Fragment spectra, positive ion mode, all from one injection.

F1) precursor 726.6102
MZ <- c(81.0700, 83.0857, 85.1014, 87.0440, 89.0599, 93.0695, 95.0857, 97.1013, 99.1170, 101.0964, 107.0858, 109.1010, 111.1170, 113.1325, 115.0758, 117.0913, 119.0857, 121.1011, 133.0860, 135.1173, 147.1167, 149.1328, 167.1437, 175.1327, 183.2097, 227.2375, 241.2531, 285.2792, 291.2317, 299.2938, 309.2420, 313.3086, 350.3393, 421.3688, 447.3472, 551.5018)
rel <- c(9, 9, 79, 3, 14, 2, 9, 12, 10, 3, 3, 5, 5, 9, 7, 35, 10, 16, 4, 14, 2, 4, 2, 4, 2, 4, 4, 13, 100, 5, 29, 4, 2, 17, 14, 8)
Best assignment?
Ion C39H84NO10+, likely [M+NH4]+ of C39H80O10; structure open. Likely class: Organooxygen compounds. This scan alone may not settle the call. Eluted at 6.6 min.
Peak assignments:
- 309.2420 C19H33O3+
- 299.2938 C19H39O2+
- 291.2317 C19H31O2+
- 285.2792 C18H37O2+
- 241.2531 C16H33O+
- 175.1327 C9H19O3+
- 135.1173 C10H15+
- 121.1011 C9H13+
- 119.0857 C9H11+
- 117.0913 C6H13O2+
- 115.0758 C6H11O2+
- 113.1325 C8H17+
- 111.1170 C8H15+
- 109.1010 C8H13+
- 99.1170 C7H15+
- 97.1013 C7H13+
- 95.0857 C7H11+
- 85.1014 C6H13+
- 83.0857 C6H11+
- 81.0700 C6H9+

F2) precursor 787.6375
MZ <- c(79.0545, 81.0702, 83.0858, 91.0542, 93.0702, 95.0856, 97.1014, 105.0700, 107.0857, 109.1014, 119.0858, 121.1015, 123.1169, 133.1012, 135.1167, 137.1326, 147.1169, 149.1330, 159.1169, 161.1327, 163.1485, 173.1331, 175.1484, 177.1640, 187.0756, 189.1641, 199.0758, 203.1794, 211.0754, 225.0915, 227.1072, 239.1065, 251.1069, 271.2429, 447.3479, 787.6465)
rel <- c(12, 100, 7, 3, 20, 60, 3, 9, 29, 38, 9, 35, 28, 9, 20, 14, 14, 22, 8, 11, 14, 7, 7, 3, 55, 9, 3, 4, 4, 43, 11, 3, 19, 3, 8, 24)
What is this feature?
Ion C56H83O2+, likely [M+H]+ of C56H82O2; structure open. Likely class: Prenol lipids. Eluted at 6.7 min.
Ranked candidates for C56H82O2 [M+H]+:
- beta-dihydromenaquinone-9, CC(C)=CCCC(C)=CCCC(C)=CCCC(C)=CCCC(C)=CCCC(C)=CCCC(C)=CCCC(C)CCCC(C)=CCC1=C(C)C(=O)c2ccccc2C1=O 16%
- something else 84%
Peak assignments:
- 787.6465 C56H83O2+ precursor
- 251.1069 C17H15O2+
- 227.1072 C15H15O2+
- 225.0915 C15H13O2+
- 189.1641 C14H21+
- 187.0756 C12H11O2+
- 175.1484 C13H19+
- 173.1331 C13H17+
- 163.1485 C12H19+
- 161.1327 C12H17+
- 159.1169 C12H15+
- 149.1330 C11H17+
- 147.1169 C11H15+
- 137.1326 C10H17+
- 135.1167 C10H15+
- 133.1012 C10H13+
- 123.1169 C9H15+
- 121.1015 C9H13+
- 119.0858 C9H11+
- 109.1014 C8H13+
- 107.0857 C8H11+
- 105.0700 C8H9+
- 95.0856 C7H11+
- 93.0702 C7H9+
- 83.0858 C6H11+
- 81.0702 C6H9+
- 79.0545 C6H7+

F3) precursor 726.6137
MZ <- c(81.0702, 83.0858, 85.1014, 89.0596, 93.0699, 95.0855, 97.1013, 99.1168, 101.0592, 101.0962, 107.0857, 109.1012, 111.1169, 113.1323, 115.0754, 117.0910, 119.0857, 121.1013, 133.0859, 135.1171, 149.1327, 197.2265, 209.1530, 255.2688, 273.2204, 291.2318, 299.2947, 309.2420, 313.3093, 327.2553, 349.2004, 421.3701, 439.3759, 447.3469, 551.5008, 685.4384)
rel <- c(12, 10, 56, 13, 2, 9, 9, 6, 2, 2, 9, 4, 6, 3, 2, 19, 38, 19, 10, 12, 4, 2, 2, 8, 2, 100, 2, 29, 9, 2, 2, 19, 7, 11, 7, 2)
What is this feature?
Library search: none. Formula: undetermined. By mass alone: 135.1171 C10H15+, 133.0859 C6H13O3+, 121.1013 C9H13+, 119.0857 C9H11+, 117.0910 C6H13O2+, 111.1169 C8H15+, 107.0857 C8H11+, 99.1168 C7H15+, 97.1013 C7H13+, 95.0855 C7H11+, 89.0596 C4H9O2+, 85.1014 C6H13+, 83.0858 C6H11+, 81.0702 C6H9+. Eluted at 6.7 min.

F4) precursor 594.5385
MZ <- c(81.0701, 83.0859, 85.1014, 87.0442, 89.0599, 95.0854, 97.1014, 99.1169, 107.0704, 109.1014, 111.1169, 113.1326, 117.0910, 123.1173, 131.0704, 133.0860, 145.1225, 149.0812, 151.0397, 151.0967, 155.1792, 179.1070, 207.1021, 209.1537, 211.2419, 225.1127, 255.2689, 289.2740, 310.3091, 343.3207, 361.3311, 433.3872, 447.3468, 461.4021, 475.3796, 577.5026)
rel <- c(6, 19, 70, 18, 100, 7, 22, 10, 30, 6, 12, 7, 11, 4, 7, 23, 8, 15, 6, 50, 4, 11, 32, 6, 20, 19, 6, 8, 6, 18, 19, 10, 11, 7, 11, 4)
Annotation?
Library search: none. Formula: undetermined. By mass alone: 151.0967 C6H15O4+, 145.1225 C8H17O2+, 133.0860 C6H13O3+, 131.0704 C6H11O3+, 117.0910 C6H13O2+, 113.1326 C8H17+, 111.1169 C8H15+, 109.1014 C8H13+, 107.0704 C4H11O3+, 99.1169 C7H15+, 97.1014 C7H13+, 95.0854 C7H11+, 89.0599 C4H9O2+, 87.0442 C4H7O2+, 85.1014 C6H13+, 83.0859 C6H11+, 81.0701 C6H9+. Often a marker: 133.0860 (polyethylene glycol unit), 89.0599 (polyethylene glycol unit); isomers are possible. Eluted at 6.7 min.

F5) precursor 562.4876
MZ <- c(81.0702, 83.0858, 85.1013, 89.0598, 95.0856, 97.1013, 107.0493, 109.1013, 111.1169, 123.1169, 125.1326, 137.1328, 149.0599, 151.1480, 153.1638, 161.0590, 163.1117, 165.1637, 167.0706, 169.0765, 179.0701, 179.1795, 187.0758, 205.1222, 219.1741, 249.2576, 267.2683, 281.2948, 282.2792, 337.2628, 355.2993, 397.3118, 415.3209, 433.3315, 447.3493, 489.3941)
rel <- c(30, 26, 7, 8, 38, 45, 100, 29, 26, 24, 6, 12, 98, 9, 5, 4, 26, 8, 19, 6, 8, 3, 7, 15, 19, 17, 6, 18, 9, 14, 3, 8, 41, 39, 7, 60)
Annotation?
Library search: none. Formula: undetermined. By mass alone: 165.1637 C12H21+, 163.1117 C11H15O+, 151.1480 C11H19+, 137.1328 C10H17+, 125.1326 C9H17+, 123.1169 C9H15+, 111.1169 C8H15+, 109.1013 C8H13+, 107.0493 C7H7O+, 97.1013 C7H13+, 95.0856 C7H11+, 89.0598 C4H9O2+, 85.1013 C6H13+, 83.0858 C6H11+, 81.0702 C6H9+. Eluted at 6.7 min.

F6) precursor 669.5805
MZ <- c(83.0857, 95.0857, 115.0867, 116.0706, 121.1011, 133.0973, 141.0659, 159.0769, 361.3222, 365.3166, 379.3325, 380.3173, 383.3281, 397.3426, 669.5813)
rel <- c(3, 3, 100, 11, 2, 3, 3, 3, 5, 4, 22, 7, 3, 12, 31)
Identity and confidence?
Ion C39H77N2O6+, likely [M+H]+ of C39H76N2O6; structure open. This scan alone may not settle the call. Eluted at 6.7 min.
Peak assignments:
- 669.5813 C39H77N2O6+ precursor
- 397.3426 C23H45N2O3+
- 380.3173 C23H42NO3+
- 379.3325 C23H43N2O2+
- 365.3166 C22H41N2O2+
- 361.3222 C23H41N2O+
- 116.0706 C5H10NO2+
- 115.0867 C5H11N2O+

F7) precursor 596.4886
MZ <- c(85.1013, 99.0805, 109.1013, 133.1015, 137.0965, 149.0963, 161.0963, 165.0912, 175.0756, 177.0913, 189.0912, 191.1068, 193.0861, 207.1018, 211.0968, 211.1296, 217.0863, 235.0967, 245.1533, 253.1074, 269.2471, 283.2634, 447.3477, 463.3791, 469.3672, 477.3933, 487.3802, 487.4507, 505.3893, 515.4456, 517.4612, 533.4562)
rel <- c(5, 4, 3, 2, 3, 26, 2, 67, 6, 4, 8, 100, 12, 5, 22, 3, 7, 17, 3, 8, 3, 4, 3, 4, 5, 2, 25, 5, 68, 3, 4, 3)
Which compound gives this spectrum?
Ion C35H66NO6+, likely [M+NH4]+ of C35H62O6; structure open. Eluted at 6.7 min.
Ranked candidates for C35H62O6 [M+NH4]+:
- CCCCCCCCCCCCCCCCCCOC(=O)CC1OC2OC3(C)CCC4C(C)CCC(C1C)C24OO3 28%
- CCCCCCCCCOc1c(O)c(OC(=O)O)c(CCCCC)c(CCCCC)c1OCCCCCCCCC 6%
- something else 66%
Peak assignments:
- 517.4612 C34H61O3+ (loss of CH5NO3)
- 487.4507 C33H59O2+ (loss of C2H7NO4)
- 463.3791 C29H51O4+ (loss of C6H15NO2)
- 253.1074 C13H17O5+
- 235.0967 C13H15O4+
- 217.0863 C13H13O3+
- 211.0968 C11H15O4+
- 207.1018 C12H15O3+
- 193.0861 C11H13O3+
- 191.1068 C12H15O2+
- 189.0912 C12H13O2+
- 177.0913 C11H13O2+
- 175.0756 C11H11O2+
- 165.0912 C10H13O2+
- 149.0963 C10H13O+
- 85.1013 C6H13+

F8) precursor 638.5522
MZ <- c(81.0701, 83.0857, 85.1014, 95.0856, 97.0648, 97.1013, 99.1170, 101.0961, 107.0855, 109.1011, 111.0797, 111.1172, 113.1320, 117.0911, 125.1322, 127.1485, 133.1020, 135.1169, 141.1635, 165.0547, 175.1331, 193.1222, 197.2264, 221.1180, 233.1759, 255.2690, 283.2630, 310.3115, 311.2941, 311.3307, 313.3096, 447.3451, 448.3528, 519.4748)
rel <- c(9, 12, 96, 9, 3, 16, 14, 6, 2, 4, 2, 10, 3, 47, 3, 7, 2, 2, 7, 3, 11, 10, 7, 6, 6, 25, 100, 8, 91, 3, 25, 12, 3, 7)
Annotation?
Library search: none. Candidate ion formulas, none certain: C42H72NO3+ (93% of fragment height). If C42H72NO3+: peaks explained: 313.3096 C20H41O2+, 311.2941 C20H39O2+, 310.3115 C20H40NO+, 283.2630 C18H35O2+, 255.2690 C17H35O+, 221.1180 C13H17O3+, 197.2264 C14H29+, 193.1222 C12H17O2+, 175.1331 C9H19O3+, 141.1635 C10H21+, 127.1485 C9H19+, 117.0911 C6H13O2+, 111.1172 C8H15+, 101.0961 C6H13O+, 99.1170 C7H15+, 97.1013 C7H13+, 95.0856 C7H11+, 85.1014 C6H13+, 83.0857 C6H11+, 81.0701 C6H9+. Eluted at 6.8 min.

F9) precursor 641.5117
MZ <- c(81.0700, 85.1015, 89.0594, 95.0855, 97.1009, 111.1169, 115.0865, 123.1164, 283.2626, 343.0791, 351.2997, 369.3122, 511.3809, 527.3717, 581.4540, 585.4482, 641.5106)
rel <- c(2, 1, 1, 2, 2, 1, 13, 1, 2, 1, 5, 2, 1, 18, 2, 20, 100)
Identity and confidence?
Best ion formula, uncertain: C39H70NaO5+. Another ion of the same compound would help confirm this. Eluted at 6.8 min.
Peak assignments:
- 641.5106 C39H70NaO5+ precursor
- 585.4482 C35H62NaO5+ (loss of C4H8)
- 581.4540 C36H62NaO4+ (loss of C3H8O)
- 527.3717 C31H52NaO5+ (loss of C8H18)
- 369.3122 C24H42NaO+
- 283.2626 C18H35O2+
- 123.1164 C9H15+
- 111.1169 C8H15+
- 97.1009 C7H13+
- 95.0855 C7H11+
- 85.1015 C6H13+
- 81.0700 C6H9+

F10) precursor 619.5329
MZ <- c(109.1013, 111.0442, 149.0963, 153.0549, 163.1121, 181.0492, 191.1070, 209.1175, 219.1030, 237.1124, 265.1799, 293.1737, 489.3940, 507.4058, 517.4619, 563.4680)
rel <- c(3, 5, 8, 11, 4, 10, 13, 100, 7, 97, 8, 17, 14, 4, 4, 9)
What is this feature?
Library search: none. Candidate ion formulas, none certain: C36H75O5S+ (82% of fragment height). By mass alone: 153.0549 C8H9O3+, 149.0963 C10H13O+, 111.0442 C6H7O2+. Eluted at 6.8 min.

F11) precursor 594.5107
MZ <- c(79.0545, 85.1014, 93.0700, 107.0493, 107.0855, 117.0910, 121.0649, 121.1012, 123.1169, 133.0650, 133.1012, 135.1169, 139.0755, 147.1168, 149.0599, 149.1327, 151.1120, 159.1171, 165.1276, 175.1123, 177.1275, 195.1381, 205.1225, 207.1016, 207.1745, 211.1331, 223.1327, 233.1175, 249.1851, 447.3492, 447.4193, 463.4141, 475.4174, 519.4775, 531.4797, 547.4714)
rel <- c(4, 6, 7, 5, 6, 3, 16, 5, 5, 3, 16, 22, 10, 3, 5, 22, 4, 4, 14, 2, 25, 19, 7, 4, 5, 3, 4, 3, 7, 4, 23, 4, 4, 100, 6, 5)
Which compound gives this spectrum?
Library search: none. Candidate ion formulas, none certain: C36H68NO5+ (100% of fragment height). The first would be C36H64O5 as [M+NH4]+. If C36H68NO5+: assigned ions: 547.4714 C35H63O4+, 531.4797 C35H63O3+, 519.4775 C34H63O3+, 447.4193 C30H55O2+, 249.1851 C16H25O2+, 207.1745 C14H23O+, 205.1225 C13H17O2+, 195.1381 C12H19O2+, 177.1275 C12H17O+, 165.1276 C11H17O+, 149.1327 C11H17+, 149.0599 C9H9O2+, 139.0755 C8H11O2+, 135.1169 C10H15+, 133.1012 C10H13+, 123.1169 C9H15+, 121.1012 C9H13+, 121.0649 C8H9O+, 107.0855 C8H11+, 107.0493 C7H7O+, 93.0700 C7H9+, 85.1014 C6H13+, 79.0545 C6H7+. Precursor loses C2H5NO2 to 519.4775. Eluted at 6.8 min.

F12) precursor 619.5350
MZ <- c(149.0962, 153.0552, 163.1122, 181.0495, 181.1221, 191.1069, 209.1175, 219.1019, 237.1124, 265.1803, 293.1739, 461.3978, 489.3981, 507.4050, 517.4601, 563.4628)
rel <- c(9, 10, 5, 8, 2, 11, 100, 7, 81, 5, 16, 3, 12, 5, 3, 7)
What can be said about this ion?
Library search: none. Formula: undetermined. By mass alone: 153.0552 C8H9O3+, 149.0962 C10H13O+. Eluted at 6.8 min.

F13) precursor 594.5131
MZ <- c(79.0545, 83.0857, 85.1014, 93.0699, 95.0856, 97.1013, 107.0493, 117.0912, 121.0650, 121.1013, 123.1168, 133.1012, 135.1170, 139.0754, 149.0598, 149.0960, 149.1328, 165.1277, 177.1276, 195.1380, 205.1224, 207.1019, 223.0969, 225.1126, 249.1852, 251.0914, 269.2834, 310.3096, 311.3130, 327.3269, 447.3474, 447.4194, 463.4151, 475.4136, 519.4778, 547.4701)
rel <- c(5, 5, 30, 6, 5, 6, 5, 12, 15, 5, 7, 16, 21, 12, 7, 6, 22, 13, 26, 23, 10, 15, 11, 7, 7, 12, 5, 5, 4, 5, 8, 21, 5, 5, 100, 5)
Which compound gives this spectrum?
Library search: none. Formula: undetermined. By mass alone: 165.1277 C11H17O+, 149.1328 C11H17+, 135.1170 C10H15+, 133.1012 C10H13+, 123.1168 C9H15+, 121.1013 C9H13+, 121.0650 C8H9O+, 117.0912 C6H13O2+, 97.1013 C7H13+, 93.0699 C7H9+, 85.1014 C6H13+, 83.0857 C6H11+. Eluted at 6.8 min.

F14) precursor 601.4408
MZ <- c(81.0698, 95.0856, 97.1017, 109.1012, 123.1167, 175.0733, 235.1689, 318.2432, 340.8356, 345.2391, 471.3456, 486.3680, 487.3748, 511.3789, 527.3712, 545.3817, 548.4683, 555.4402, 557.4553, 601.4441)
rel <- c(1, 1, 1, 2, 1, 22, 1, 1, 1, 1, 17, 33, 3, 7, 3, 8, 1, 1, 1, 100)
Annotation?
Best ion formula, uncertain: C35H62NaO6+. Eluted at 6.9 min.
Peak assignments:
- 601.4441 C35H62NaO6+ precursor
- 545.3817 C31H54NaO6+ (loss of C4H8)
- 527.3712 C31H52NaO5+ (loss of C4H10O)
- 487.3748 C29H52NaO4+ (loss of C6H10O2)
- 486.3680 C29H51NaO4+•
- 471.3456 C28H48NaO4+ (loss of C7H14O2)
- 175.0733 C9H12NaO2+
- 109.1012 C8H13+
- 95.0856 C7H11+

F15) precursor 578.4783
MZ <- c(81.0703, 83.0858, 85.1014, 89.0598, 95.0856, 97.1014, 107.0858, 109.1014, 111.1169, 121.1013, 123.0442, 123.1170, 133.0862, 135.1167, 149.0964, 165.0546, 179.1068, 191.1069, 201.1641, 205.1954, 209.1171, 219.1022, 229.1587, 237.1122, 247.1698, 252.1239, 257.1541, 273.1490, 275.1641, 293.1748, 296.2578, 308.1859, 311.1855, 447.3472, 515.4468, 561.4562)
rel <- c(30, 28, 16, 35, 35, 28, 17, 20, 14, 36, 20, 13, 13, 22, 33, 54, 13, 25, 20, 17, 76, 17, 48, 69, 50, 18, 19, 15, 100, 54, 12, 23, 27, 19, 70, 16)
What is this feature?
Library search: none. Formula: undetermined. By mass alone: 149.0964 C10H13O+, 135.1167 C10H15+, 133.0862 C6H13O3+, 123.1170 C9H15+, 123.0442 C7H7O2+, 121.1013 C9H13+, 111.1169 C8H15+, 109.1014 C8H13+, 107.0858 C8H11+, 97.1014 C7H13+, 95.0856 C7H11+, 89.0598 C4H9O2+, 85.1014 C6H13+, 83.0858 C6H11+, 81.0703 C6H9+. Often a marker: 89.0598 (polyethylene glycol unit); isomers are possible. Eluted at 6.9 min.

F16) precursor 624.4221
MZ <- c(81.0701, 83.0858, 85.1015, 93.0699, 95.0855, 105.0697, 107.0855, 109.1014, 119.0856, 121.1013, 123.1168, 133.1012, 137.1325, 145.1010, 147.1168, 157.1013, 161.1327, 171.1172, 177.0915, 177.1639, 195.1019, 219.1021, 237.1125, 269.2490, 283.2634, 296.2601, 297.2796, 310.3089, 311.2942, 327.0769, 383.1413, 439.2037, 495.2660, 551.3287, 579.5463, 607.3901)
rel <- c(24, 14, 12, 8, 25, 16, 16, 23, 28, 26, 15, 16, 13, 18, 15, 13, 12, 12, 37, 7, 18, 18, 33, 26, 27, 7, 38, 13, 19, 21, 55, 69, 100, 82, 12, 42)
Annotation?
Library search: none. Formula: undetermined. By mass alone: 171.1172 C13H15+, 161.1327 C12H17+, 157.1013 C12H13+, 147.1168 C11H15+, 145.1010 C11H13+, 137.1325 C10H17+, 133.1012 C10H13+, 123.1168 C9H15+, 121.1013 C9H13+, 119.0856 C9H11+, 109.1014 C8H13+, 107.0855 C8H11+, 105.0697 C8H9+, 95.0855 C7H11+, 93.0699 C7H9+, 85.1015 C6H13+, 83.0858 C6H11+, 81.0701 C6H9+. Eluted at 6.9 min.

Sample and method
Organism or sample type: Amycolatopsis
Instrument: Q-Exactive
Preparation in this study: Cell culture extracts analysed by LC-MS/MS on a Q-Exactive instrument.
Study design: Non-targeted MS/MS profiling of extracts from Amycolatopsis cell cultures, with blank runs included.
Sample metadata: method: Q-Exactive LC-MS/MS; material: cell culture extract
Data set: Amycolatopsis Extracts
MassIVE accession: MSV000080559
